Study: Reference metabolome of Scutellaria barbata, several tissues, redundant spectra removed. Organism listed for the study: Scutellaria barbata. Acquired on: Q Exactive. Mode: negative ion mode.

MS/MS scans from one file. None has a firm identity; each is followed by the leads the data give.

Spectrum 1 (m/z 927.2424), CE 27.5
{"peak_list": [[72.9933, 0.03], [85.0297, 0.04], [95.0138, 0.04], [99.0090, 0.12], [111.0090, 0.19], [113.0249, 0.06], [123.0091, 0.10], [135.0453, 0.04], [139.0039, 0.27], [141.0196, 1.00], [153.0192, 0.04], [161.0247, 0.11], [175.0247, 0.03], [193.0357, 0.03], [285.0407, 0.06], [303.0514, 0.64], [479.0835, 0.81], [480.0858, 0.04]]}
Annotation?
Ion formula probably C40H47O25-. Estimated probability 0.58.
Peak formulas, by exact mass: 99.0090: C4H3O3- | 111.0090: C5H3O3- | 113.0249: C5H5O3- | 135.0453: C8H7O2- | 141.0196: C6H5O4- | 153.0192: C7H5O4- | 161.0247: C9H5O3- | 285.0407: C15H9O6- | 303.0514: C15H11O7- | 479.0835: C21H19O13-

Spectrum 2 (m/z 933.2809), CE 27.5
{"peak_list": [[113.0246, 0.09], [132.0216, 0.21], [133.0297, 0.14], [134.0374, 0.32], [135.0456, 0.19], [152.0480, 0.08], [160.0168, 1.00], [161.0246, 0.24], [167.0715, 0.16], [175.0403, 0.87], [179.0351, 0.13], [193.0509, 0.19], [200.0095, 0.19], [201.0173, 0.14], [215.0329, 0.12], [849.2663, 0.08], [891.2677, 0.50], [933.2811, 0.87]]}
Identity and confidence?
Small ions: 113.0246 C5H5O3-.

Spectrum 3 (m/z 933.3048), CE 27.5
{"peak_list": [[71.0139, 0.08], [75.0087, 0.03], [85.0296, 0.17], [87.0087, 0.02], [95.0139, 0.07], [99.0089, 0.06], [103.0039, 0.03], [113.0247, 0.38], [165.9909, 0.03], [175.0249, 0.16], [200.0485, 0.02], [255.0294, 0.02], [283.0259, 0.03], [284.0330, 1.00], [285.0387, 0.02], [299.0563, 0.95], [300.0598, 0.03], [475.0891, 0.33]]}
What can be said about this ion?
Small ions: 113.0247 C5H5O3-, 99.0089 C4H3O3-, 95.0139 C5H3O2-, 85.0296 C4H5O2-, 71.0139 C3H3O2-. Often a marker: 113.0247 (hexuronic acid or hexose fragment); isomers are possible.

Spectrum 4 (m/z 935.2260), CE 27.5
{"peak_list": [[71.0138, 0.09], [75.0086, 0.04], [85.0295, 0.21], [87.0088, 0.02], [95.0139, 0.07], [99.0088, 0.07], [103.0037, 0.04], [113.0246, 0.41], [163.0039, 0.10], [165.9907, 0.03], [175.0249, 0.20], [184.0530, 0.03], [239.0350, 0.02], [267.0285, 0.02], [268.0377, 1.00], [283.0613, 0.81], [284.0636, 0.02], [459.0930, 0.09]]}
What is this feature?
Small ions: 113.0246 C5H5O3-, 99.0088 C4H3O3-, 95.0139 C5H3O2-, 85.0295 C4H5O2-, 71.0138 C3H3O2-. Often a marker: 113.0246 (hexuronic acid or hexose fragment); isomers are possible.

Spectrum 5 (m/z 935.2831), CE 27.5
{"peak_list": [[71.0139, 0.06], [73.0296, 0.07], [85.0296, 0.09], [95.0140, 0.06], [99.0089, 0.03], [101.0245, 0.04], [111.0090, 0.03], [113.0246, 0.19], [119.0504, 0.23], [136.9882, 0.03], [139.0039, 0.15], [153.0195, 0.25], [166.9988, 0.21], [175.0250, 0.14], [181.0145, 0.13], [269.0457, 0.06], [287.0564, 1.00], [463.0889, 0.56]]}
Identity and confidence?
Ion formula probably C43H51O23-. Estimated probability 0.60.
Peak formulas, by exact mass: 71.0139: C3H3O2- | 73.0296: C3H5O2- | 85.0296: C4H5O2- | 95.0140: C5H3O2- | 101.0245: C4H5O3- | 113.0246: C5H5O3- | 119.0504: C8H7O- | 153.0195: C7H5O4- | 175.0250: C6H7O6- | 181.0145: C8H5O5- | 269.0457: C15H9O5- | 287.0564: C15H11O6- | 463.0889: C21H19O12-

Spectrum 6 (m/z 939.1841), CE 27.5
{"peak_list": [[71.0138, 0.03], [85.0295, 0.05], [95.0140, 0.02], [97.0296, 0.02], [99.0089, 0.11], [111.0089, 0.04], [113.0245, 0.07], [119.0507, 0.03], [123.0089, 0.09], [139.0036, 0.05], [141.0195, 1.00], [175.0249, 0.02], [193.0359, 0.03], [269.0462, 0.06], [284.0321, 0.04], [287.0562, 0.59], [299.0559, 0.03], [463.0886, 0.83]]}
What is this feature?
Small ions: 141.0195 C6H5O4-, 113.0245 C5H5O3-, 99.0089 C4H3O3-.

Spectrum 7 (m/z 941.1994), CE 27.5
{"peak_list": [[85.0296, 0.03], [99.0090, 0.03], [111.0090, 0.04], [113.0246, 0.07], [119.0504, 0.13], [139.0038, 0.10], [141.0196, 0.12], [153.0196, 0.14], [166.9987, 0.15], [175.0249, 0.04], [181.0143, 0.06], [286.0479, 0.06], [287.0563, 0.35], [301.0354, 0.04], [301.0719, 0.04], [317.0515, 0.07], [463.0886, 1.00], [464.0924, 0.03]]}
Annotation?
Small ions: 141.0196 C6H5O4-, 113.0246 C5H5O3-.

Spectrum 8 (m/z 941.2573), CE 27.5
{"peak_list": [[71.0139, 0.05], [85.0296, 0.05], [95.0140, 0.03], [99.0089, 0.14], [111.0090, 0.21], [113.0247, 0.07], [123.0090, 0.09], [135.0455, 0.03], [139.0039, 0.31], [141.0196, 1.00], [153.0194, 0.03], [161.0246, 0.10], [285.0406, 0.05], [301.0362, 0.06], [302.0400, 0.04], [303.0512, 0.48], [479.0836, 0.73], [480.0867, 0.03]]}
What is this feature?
Ion formula probably C41H49O25-. Estimated probability 0.60.
Peak formulas, by exact mass: 71.0139: C3H3O2- | 85.0296: C4H5O2- | 99.0089: C4H3O3- | 111.0090: C5H3O3- | 113.0247: C5H5O3- | 141.0196: C6H5O4- | 161.0246: C9H5O3- | 285.0406: C15H9O6- | 301.0362: C15H9O7- | 303.0512: C15H11O7- | 479.0836: C21H19O13-

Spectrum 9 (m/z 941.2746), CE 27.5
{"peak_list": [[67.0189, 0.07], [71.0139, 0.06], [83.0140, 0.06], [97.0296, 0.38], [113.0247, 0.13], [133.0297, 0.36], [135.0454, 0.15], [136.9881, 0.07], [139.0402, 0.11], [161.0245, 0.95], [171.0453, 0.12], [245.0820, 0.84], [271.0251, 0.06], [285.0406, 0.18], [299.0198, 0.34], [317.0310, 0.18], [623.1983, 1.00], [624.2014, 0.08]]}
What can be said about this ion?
Small ions: 139.0402 C7H7O3-, 113.0247 C5H5O3-, 97.0296 C5H5O2-, 83.0140 C4H3O2-, 71.0139 C3H3O2-, 67.0189 C4H3O-.

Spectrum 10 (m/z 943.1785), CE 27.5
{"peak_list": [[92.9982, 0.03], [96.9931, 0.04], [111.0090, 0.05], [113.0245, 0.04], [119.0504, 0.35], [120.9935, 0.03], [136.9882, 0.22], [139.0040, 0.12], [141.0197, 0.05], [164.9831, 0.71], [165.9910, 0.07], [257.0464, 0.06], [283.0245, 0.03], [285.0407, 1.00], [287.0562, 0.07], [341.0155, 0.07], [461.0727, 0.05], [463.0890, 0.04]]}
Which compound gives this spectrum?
Ion formula probably C42H39O25-. Estimated probability 0.71.
Peak formulas, by exact mass: 96.9931: C4HO3- | 111.0090: C5H3O3- | 119.0504: C8H7O- | 141.0197: C6H5O4- | 257.0464: C14H9O5- | 285.0407: C15H9O6- | 287.0562: C15H11O6- | 341.0155: C13H9O11- | 461.0727: C21H17O12- | 463.0890: C21H19O12-

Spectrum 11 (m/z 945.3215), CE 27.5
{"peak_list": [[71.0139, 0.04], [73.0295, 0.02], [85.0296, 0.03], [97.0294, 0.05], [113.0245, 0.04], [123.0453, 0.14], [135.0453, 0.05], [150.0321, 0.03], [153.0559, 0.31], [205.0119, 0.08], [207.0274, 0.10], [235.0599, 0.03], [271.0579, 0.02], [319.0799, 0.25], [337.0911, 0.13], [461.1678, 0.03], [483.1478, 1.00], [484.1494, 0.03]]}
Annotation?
Small ions: 153.0559 C8H9O3-, 123.0453 C7H7O2-.

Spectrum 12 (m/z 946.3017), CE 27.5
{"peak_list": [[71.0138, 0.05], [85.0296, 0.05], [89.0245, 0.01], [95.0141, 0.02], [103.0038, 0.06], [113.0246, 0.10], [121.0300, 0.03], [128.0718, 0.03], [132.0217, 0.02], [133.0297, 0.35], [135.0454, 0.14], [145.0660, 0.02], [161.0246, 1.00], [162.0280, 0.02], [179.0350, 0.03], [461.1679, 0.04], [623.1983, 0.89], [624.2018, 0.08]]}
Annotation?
Small ions: 113.0246 C5H5O3-, 103.0038 C3H3O4-, 85.0296 C4H5O2-, 71.0138 C3H3O2-.

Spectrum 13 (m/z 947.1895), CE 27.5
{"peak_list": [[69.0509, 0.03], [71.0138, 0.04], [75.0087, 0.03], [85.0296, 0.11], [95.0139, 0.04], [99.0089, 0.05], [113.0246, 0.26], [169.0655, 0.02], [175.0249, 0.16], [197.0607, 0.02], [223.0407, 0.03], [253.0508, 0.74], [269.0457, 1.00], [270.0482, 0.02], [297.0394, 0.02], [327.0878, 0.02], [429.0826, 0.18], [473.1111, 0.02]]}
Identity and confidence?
Small ions: 113.0246 C5H5O3-, 85.0296 C4H5O2-. Often a marker: 113.0246 (hexuronic acid or hexose fragment); isomers are possible.

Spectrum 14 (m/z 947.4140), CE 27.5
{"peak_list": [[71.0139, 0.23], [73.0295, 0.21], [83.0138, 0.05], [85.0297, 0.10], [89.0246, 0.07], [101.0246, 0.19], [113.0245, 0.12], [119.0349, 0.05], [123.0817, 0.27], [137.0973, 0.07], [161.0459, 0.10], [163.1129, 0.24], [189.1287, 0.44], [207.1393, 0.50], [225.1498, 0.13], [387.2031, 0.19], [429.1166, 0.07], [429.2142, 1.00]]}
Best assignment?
Ion formula probably C44H67O22-. Estimated probability 0.81.
Peak formulas, by exact mass: 71.0139: C3H3O2- | 73.0295: C3H5O2- | 83.0138: C4H3O2- | 85.0297: C4H5O2- | 89.0246: C3H5O3- | 101.0246: C4H5O3- | 113.0245: C5H5O3- | 119.0349: C4H7O4- | 123.0817: C8H11O- | 137.0973: C9H13O- | 161.0459: C6H9O5- | 163.1129: C11H15O- | 189.1287: C13H17O- | 207.1393: C13H19O2- | 225.1498: C13H21O3- | 387.2031: C19H31O8- | 429.2142: C21H33O9-

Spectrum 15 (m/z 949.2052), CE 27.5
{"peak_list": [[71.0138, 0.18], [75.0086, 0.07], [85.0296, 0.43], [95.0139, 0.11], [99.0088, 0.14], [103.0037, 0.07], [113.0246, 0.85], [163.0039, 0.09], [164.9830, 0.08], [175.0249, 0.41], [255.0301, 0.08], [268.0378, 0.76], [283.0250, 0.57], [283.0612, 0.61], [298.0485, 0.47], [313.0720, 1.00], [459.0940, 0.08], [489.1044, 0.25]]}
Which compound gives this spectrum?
Small ions: 113.0246 C5H5O3-, 103.0037 C3H3O4-, 99.0088 C4H3O3-, 95.0139 C5H3O2-, 85.0296 C4H5O2-, 75.0086 C2H3O3-, 71.0138 C3H3O2-. Often a marker: 113.0246 (hexuronic acid or hexose fragment); isomers are possible.

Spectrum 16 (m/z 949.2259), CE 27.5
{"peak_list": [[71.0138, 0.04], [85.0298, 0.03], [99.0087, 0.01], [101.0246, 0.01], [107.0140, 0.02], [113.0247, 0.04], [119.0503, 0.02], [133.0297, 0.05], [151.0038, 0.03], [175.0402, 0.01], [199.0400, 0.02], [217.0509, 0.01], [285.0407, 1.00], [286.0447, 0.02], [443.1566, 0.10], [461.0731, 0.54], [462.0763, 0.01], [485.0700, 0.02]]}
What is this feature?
Ion formula probably C42H45O25-. Estimated probability 0.65.
Peak formulas, by exact mass: 133.0297: C8H5O2- | 285.0407: C15H9O6- | 443.1566: C20H27O11- | 461.0731: C21H17O12-

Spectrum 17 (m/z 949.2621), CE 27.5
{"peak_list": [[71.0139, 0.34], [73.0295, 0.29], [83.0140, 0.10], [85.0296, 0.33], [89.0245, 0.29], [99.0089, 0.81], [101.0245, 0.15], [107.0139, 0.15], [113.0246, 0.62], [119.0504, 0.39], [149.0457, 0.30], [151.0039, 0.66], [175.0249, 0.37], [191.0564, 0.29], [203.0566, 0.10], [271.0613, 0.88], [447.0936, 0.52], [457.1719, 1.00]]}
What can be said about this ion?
Ion formula probably C43H49O24-. Estimated probability 0.83.
Peak formulas, by exact mass: 71.0139: C3H3O2- | 73.0295: C3H5O2- | 83.0140: C4H3O2- | 85.0296: C4H5O2- | 89.0245: C3H5O3- | 99.0089: C4H3O3- | 101.0245: C4H5O3- | 113.0246: C5H5O3- | 119.0504: C8H7O- | 149.0457: C5H9O5- | 175.0249: C6H7O6- | 191.0564: C7H11O6- | 203.0566: C8H11O6- | 271.0613: C15H11O5- | 447.0936: C21H19O11- | 457.1719: C21H29O11-

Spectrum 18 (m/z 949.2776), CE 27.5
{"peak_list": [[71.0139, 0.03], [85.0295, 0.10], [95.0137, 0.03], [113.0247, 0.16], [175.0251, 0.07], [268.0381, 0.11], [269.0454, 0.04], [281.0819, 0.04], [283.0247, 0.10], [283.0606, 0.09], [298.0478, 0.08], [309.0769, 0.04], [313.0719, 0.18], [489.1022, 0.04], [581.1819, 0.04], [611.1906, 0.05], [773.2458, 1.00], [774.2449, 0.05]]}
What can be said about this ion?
Neutral losses: C6H8O6 to 773.2458. Small ions: 113.0247 C5H5O3-, 85.0295 C4H5O2-. Often a marker: 113.0247 (hexuronic acid or hexose fragment); isomers are possible.

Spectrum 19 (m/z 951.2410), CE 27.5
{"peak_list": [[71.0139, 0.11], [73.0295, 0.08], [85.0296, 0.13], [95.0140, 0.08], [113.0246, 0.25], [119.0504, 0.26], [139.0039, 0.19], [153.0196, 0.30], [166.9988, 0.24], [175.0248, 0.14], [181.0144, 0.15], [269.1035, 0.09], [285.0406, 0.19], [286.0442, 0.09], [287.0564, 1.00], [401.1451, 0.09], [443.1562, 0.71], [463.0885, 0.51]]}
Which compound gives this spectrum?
Ion formula probably C42H47O25-. Estimated probability 0.63.
Peak formulas, by exact mass: 71.0139: C3H3O2- | 73.0295: C3H5O2- | 85.0296: C4H5O2- | 95.0140: C5H3O2- | 113.0246: C5H5O3- | 119.0504: C8H7O- | 153.0196: C7H5O4- | 175.0248: C6H7O6- | 181.0144: C8H5O5- | 269.1035: C13H17O6- | 285.0406: C15H9O6- | 287.0564: C15H11O6- | 401.1451: C18H25O10- | 443.1562: C20H27O11- | 463.0885: C21H19O12-

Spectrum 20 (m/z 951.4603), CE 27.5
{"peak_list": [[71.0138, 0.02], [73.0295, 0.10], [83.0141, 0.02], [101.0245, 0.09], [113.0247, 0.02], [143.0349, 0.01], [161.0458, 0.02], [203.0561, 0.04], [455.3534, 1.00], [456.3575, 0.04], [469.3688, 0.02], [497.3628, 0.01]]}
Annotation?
Small ions: 101.0245 C4H5O3-, 73.0295 C3H5O2-.

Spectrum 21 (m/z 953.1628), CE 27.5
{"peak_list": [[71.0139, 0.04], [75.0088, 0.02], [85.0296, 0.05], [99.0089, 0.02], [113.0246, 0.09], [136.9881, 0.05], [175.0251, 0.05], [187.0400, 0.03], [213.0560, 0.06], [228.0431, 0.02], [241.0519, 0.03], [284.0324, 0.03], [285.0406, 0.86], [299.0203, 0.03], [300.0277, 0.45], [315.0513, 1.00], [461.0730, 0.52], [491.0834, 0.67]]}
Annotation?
Small ions: 113.0246 C5H5O3-, 85.0296 C4H5O2-.

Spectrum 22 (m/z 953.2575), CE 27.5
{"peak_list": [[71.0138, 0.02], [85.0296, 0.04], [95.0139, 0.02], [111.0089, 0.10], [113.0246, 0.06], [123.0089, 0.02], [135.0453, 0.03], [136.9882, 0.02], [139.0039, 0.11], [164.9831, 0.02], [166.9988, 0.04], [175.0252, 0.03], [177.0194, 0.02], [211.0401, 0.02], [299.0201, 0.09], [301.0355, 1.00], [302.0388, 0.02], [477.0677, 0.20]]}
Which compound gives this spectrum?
Ion formula probably C42H49O25-. Estimated probability 0.58.
Peak formulas, by exact mass: 111.0089: C5H3O3- | 113.0246: C5H5O3- | 301.0355: C15H9O7- | 477.0677: C21H17O13-

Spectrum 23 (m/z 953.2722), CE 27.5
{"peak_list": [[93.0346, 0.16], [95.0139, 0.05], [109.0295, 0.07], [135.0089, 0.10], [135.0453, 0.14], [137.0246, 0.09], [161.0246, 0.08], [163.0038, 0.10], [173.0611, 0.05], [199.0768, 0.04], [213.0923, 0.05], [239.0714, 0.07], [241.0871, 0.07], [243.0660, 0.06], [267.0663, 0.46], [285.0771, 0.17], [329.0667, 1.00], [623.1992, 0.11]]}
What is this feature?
Small ions: 109.0295 C6H5O2-, 95.0139 C5H3O2-, 93.0346 C6H5O-. Often a marker: 93.0346 (phenolate); isomers are possible.

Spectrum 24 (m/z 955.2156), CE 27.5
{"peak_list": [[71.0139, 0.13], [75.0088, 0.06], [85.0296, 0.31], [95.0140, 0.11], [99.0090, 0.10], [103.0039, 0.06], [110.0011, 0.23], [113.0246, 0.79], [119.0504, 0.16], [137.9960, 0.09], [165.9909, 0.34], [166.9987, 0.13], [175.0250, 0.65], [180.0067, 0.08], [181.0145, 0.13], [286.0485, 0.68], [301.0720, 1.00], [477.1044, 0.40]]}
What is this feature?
Ion formula probably C44H43O24-. Estimated probability 0.84.
Peak formulas, by exact mass: 71.0139: C3H3O2- | 75.0088: C2H3O3- | 85.0296: C4H5O2- | 95.0140: C5H3O2- | 99.0090: C4H3O3- | 103.0039: C3H3O4- | 113.0246: C5H5O3- | 119.0504: C8H7O- | 175.0250: C6H7O6- | 181.0145: C8H5O5- | 286.0485: C15H10O6-• | 301.0720: C16H13O6- | 477.1044: C22H21O12-

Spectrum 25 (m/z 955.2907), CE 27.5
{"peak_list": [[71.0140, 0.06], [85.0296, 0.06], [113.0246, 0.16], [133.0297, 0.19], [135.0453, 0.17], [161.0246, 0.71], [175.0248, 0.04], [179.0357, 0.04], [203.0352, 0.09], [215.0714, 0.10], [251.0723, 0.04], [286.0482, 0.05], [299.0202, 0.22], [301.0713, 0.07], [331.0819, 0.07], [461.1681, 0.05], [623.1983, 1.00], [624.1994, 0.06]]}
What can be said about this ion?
Small ions: 113.0246 C5H5O3-, 85.0296 C4H5O2-, 71.0140 C3H3O2-. Often a marker: 113.0246 (hexuronic acid or hexose fragment); isomers are possible.
